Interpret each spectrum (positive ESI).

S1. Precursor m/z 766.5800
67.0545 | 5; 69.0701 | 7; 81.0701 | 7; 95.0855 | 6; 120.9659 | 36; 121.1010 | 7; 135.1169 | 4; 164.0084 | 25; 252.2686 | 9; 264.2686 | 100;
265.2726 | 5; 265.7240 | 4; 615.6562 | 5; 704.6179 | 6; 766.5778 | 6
By mass alone: 121.1010 C9H13+, 95.0855 C7H11+, 81.0701 C6H9+, 69.0701 C5H9+. Retention 11.7 min.

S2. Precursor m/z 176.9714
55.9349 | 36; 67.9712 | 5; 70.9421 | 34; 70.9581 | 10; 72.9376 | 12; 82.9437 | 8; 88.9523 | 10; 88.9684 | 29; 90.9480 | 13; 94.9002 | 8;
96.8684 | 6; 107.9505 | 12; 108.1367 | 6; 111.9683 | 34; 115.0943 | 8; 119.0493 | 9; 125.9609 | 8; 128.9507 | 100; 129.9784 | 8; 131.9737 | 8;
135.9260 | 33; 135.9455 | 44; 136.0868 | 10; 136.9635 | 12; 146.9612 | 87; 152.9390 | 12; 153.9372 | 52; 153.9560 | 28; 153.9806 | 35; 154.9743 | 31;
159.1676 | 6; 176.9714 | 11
Likely inorganic or metal-containing ion. Estimated probability 0.80. Retention 12.0 min.

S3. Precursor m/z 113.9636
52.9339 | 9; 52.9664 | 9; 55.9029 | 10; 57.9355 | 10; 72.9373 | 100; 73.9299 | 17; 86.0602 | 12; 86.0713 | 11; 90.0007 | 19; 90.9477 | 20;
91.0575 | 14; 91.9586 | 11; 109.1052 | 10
Likely inorganic or metal-containing ion. Estimated probability 0.65. Retention 10.2 min.

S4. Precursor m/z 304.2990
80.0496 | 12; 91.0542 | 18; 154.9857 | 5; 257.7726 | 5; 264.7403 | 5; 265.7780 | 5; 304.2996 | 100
Assigned ions: 91.0542 C7H7+, 80.0496 C5H6N+. Best ion formula, uncertain: C21H38N+. Estimated probability 0.86. Retention 9.1 min.

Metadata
Sample origin: Mus musculus
Mass spectrometer: Q Exactive
Preparation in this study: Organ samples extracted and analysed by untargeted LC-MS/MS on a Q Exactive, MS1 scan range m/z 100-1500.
Sex: female
Material: brain
Project: ABX 3D Mouse Plates 22-28
